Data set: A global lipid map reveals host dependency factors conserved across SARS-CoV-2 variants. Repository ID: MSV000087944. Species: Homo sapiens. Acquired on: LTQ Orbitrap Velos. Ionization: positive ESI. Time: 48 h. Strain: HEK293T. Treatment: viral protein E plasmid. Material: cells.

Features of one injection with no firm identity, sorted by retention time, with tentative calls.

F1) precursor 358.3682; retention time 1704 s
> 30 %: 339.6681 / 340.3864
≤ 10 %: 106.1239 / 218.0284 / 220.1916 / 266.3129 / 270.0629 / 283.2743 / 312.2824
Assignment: Ion formula probably C22H48NO2+. Some main peaks are unassigned, so the spectrum may be mixed.

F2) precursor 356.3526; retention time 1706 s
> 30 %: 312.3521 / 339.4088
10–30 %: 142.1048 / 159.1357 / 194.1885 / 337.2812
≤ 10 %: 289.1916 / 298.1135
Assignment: The ion is C22H46NO2+. Some main peaks are unassigned, so the spectrum may be mixed.

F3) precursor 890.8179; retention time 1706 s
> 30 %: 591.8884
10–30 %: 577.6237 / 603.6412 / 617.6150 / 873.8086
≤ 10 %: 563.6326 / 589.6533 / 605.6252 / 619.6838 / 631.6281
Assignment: Ion formula probably C56H108NO6+. Some main peaks are unassigned, so the spectrum may be mixed.

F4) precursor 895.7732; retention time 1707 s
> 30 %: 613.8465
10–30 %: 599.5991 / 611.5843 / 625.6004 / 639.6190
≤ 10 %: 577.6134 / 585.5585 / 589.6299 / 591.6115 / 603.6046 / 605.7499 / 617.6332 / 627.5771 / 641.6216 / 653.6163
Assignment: The ion is C56H104NaO6+. This scan alone may not settle the call. Some main peaks are unassigned, so the spectrum may be mixed.

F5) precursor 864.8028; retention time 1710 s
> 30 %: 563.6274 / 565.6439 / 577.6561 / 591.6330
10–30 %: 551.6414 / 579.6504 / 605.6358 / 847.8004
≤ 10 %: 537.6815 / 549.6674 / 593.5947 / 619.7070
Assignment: The ion is C54H106NO6+. This scan alone may not settle the call.

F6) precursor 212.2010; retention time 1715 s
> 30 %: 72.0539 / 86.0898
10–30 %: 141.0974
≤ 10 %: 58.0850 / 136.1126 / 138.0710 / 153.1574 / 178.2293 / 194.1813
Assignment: Ion formula probably C13H26NO+. Some main peaks are unassigned, so the spectrum may be mixed.

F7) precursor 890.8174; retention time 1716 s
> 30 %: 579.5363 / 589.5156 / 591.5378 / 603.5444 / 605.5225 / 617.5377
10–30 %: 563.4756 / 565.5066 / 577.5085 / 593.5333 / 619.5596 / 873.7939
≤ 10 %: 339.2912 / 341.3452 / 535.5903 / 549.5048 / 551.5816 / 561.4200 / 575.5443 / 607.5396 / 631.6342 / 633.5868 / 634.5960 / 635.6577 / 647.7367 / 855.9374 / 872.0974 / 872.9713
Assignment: The ion is C56H108NO6+.

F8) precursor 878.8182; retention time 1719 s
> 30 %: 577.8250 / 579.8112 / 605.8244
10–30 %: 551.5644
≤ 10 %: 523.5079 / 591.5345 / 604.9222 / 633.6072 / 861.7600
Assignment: Ion formula probably C55H108NO6+. This scan alone may not settle the call. Some main peaks are unassigned, so the spectrum may be mixed.
